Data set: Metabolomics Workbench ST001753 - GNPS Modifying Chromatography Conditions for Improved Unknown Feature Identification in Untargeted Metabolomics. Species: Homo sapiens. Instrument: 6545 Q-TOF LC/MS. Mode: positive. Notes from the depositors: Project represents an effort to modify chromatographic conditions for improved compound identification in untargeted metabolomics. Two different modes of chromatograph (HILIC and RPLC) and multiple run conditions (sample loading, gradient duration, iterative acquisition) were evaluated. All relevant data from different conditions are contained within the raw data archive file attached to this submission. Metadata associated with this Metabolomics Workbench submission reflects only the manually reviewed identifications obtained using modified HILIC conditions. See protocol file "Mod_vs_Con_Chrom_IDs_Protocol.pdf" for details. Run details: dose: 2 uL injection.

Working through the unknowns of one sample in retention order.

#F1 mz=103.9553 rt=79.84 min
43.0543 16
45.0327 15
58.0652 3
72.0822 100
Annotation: No confident formula. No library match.

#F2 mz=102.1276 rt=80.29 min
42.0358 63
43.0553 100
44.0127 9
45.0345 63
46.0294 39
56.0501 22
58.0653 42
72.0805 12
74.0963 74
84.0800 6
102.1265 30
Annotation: The ion is C6H16N+. This scan alone may not settle the call.

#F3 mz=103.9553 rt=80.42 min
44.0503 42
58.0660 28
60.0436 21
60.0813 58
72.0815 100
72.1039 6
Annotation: No confident formula. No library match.

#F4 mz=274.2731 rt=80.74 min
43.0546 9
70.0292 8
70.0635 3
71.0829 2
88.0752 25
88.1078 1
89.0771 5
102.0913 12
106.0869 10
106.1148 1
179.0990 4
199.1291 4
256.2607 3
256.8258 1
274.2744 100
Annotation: [M+H]+ of C16H35NO2; a weak lead is Lauryldiethanolamine, CCCCCCCCCCCCN(CCO)CCO or something close to it. Confidence 0.60.
Candidates, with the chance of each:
  0.39 Lauryldiethanolamine, CCCCCCCCCCCCN(CCO)CCO as [M+H]+
  0.35 Palmitic acid, CCCCCCCCCCCCCCCC(=O)O as [M+NH4]+
  0.26 something else
Annotated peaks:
  43.0546 = C3H7+
  88.0752 = C4H10NO+
  102.0913 = C5H12NO+
  106.0869 = C4H12NO2+
  274.2744 = C16H36NO2+ precursor

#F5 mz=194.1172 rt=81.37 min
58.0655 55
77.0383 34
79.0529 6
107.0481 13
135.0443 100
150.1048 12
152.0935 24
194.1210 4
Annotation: Tentatively (4-carboxyphenyl)methyl-trimethylazanium, C[N+](C)(C)Cc1ccc(C(=O)O)cc1 (C11H16NO2, [M]+). Confidence 0.55.
Candidates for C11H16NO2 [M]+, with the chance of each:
  0.55 (4-carboxyphenyl)methyl-trimethylazanium, C[N+](C)(C)Cc1ccc(C(=O)O)cc1
  0.06 (3-carboxyphenyl)methyl-trimethylazanium, C[N+](C)(C)Cc1cccc(C(=O)O)c1
  0.39 something else
Annotated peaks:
  58.0655 = C3H8N+
  77.0383 = C6H5+
  107.0481 = C7H7O+
  135.0443 = C8H7O2+

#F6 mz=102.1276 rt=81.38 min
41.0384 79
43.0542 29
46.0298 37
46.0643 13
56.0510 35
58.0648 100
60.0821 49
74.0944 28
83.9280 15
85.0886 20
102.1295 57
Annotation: Mass differences fit C4H8 to 46.0643, C3H9N to 43.0542. By mass alone: 58.0648 C3H8N+, 46.0643 C2H8N+, 43.0542 C3H7+. No confident formula. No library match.

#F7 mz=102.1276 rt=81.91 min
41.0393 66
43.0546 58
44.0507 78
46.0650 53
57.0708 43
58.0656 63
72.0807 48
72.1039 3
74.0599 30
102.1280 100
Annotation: The ion is C6H16N+. Confidence 0.99.
Annotated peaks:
  41.0393 = C3H5+
  43.0546 = C3H7+
  46.0650 = C2H8N+
  57.0708 = C4H9+
  58.0656 = C3H8N+
  72.0807 = C4H10N+
  102.1280 = C6H16N+ precursor

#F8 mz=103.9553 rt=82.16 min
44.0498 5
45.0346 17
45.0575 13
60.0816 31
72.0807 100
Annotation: No confident formula. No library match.

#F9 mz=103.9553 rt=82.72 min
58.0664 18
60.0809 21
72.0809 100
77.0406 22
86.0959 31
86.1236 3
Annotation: No confident formula. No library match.

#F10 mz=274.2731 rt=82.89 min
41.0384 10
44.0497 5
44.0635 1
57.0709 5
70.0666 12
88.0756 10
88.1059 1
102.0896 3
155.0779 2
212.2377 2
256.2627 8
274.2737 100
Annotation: The ion is C16H36NO2+. Confidence 1.00.
Annotated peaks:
  41.0384 = C3H5+
  212.2377 = C14H30N+
  256.2627 = C16H34NO+
  274.2737 = C16H36NO2+ precursor

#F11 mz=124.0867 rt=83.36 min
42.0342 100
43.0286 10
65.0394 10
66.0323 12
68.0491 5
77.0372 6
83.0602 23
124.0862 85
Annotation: C6H10N3+; most likely C6H9N3 as [M+H]+. No structure assigned. Confidence 0.84.
Candidates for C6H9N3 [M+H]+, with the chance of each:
  0.16 2,4,6-trimethyl-1,3,5-triazine, Cc1nc(C)nc(C)n1
  0.84 something else
Annotated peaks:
  42.0342 = C2H4N+
  65.0394 = C5H5+
  68.0491 = C4H6N+
  83.0602 = C4H7N2+
  124.0862 = C6H10N3+ precursor

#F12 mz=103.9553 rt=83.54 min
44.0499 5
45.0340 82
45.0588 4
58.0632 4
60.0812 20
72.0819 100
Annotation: No confident formula. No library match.

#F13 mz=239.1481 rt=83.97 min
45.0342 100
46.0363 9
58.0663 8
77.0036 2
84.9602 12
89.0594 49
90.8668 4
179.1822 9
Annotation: Likely pentaethylene glycol, OCCOCCOCCOCCOCCO or a close isomer (C10H22O6, [M+H]+). Likely class: Organooxygen compounds. Confidence 0.82.
Candidates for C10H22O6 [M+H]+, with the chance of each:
  0.31 pentaethylene glycol, OCCOCCOCCOCCOCCO
  0.69 something else
Annotated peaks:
  45.0342 = C2H5O+
  89.0594 = C4H9O2+

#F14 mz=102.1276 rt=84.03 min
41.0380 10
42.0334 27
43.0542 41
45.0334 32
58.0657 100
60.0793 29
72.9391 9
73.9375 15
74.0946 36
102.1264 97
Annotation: C6H16N+; most likely C6H15N as [M+H]+. No structure assigned. Likely class: Organonitrogen compounds. Confidence 0.88.
Candidates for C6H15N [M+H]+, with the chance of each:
  0.15 hexylamine, CCCCCCN
  0.04 Dipropylamine, CCCNCCC
  0.81 something else
Annotated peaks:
  41.0380 = C3H5+
  43.0542 = C3H7+
  58.0657 = C3H8N+
  102.1264 = C6H16N+ precursor

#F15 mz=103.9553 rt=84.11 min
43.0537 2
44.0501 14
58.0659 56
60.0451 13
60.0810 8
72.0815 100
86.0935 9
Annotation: No confident formula. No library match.

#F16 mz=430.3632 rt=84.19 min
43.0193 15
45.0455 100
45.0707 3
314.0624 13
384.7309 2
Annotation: Candidate ion formulas, none certain: C23H48N3O4+ (56% of fragment height). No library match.
